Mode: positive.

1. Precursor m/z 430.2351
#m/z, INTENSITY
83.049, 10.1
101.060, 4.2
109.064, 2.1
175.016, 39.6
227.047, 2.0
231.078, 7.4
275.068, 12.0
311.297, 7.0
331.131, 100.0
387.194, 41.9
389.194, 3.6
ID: Fragments with one fitting formula: 83.049 C5H7O+. Formula candidates: C21H37NO6P+ (score 0.31, explains 77%). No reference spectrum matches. Observed at 9.6 min.

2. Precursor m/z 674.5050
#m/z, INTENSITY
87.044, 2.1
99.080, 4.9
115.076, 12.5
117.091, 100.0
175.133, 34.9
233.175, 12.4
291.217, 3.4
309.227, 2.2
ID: Likely PPG (11), CC(O)COC(C)COC(C)COC(C)COC(C)COC(C)COC(C)COC(C)COC(C)COC(C)COC(C)CO (C33H68O12, [M+NH4]+). (p = 0.71). Observed at 9.5 min.
Ranked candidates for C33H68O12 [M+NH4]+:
PPG (11), CC(O)COC(C)COC(C)COC(C)COC(C)COC(C)COC(C)COC(C)COC(C)COC(C)COC(C)CO, p=0.71
something else, p=0.29

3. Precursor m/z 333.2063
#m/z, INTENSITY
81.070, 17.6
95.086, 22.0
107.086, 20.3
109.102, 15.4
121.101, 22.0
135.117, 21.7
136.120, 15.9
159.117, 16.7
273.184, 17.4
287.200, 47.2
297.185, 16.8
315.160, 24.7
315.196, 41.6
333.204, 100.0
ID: Losses from the precursor: H2O to 315.196, 2 H2O to 297.185, CH2O2 to 287.200, C2H4O2 to 273.184. Fragments with one fitting formula: 135.117 C10H15+, 121.101 C9H13+, 95.086 C7H11+. No confident formula. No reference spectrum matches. Observed at 9.7 min.

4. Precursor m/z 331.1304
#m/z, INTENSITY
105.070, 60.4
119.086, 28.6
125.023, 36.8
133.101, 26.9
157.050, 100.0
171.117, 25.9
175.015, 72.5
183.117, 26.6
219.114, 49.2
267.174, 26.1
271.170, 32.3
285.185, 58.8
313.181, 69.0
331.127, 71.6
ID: Fragments with one fitting formula: 157.050 C7H9O4+, 125.023 C6H5O3+, 105.070 C8H9+. No confident formula. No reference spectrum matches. Observed at 9.6 min.

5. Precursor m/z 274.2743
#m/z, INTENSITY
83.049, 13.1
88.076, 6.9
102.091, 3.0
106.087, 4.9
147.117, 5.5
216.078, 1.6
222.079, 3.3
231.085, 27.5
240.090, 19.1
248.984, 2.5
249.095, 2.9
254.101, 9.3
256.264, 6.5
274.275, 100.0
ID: Losses from the precursor: H2O to 256.264. Tentative composition C16H36NO2+. Observed at 9.6 min.

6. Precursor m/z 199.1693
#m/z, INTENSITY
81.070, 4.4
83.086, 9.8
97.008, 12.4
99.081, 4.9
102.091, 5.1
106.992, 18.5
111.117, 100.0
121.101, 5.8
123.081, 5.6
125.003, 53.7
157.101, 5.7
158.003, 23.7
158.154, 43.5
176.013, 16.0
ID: Assigned ions: 111.117 C8H15+, 83.086 C6H11+. Composition C12H23O2+; not identified further. Much of the strong signal is not assigned to this ion. Observed at 9.5 min.

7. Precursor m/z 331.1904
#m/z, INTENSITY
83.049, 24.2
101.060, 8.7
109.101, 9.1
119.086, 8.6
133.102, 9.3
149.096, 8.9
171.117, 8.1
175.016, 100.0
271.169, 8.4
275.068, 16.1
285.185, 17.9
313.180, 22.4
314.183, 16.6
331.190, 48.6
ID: Losses from the precursor: H2O to 313.180, CH2O2 to 285.185. Composition C20H27O4+; not identified further. Observed at 9.5 min.

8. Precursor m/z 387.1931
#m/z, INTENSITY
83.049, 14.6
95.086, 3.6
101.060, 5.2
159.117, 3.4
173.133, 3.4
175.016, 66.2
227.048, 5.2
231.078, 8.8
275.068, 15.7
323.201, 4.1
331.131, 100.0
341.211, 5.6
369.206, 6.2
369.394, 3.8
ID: Losses from the precursor: C4H8 to 331.131. Fragments with one fitting formula: 101.060 C5H9O2+, 83.049 C5H7O+. Formula candidates: C19H32O6P+ (score 0.35, explains 79%). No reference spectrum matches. Observed at 9.7 min.

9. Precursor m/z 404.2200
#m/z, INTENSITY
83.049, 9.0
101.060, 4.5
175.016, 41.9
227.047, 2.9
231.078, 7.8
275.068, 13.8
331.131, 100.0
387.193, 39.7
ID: Likely metal adduct ion. (p = 0.57). Observed at 9.6 min.

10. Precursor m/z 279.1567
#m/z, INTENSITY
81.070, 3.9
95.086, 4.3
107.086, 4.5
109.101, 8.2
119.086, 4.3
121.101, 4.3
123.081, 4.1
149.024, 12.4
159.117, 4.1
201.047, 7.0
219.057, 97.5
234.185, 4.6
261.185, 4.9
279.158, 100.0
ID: Tentative composition C14H24NaO4+. Observed at 9.6 min.

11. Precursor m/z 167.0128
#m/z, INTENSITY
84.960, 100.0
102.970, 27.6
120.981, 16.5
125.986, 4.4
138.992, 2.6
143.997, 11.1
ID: Likely inorganic or metal-containing ion. (p = 0.80). Observed at 9.5 min.

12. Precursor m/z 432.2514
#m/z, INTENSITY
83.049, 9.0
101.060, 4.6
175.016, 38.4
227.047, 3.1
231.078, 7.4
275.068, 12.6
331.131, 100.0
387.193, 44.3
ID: Losses from the precursor: C2H7N to 387.193. Tentative composition C21H39NO6P+. Another ion of the same compound would help confirm this. (p = 0.59). Observed at 9.6 min.

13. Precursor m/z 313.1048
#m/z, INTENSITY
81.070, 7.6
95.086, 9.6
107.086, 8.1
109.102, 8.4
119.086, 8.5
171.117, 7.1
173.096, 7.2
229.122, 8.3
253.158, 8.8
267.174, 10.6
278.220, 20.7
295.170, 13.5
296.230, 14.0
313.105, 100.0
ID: Likely formula C16H18O5 ([M+Na]+, ion C16H18NaO5+). Another ion of the same compound would help confirm this. (p = 0.72). Observed at 9.5 min.

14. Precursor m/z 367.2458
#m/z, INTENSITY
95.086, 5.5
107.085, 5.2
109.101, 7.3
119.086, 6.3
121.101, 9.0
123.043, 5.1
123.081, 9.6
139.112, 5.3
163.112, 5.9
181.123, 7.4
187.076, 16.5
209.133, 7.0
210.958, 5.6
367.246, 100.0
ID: Likely formula C19H36O5 ([M+Na]+, ion C19H36NaO5+). Another ion of the same compound would help confirm this. (p = 0.79). Observed at 9.7 min.

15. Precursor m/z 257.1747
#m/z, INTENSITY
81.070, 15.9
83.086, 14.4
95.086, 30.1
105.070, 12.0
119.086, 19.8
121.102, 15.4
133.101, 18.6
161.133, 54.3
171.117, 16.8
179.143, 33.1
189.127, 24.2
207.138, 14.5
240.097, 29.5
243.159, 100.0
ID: Main product ions: 243.159 C13H23O4+, 189.127 C13H17O+, 179.143 C12H19O+, 161.133 C12H17+, 119.086 C9H11+, 95.086 C7H11+. A weak lead: FA 13:2;O2 methyl ester, C14H24O4, [M+H]+. (p = 0.55). Observed at 9.6 min.

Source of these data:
Source given for the study: environmental samples
Mass spectrometer: Q Exactive
Study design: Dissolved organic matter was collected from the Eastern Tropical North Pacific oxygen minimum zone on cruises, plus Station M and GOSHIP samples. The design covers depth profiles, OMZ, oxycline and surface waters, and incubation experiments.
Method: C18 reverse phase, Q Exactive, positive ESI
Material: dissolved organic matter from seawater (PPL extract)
Extract: solid phase extraction (PPL), methanol
Study: Lab ETNP 2017 and 2018
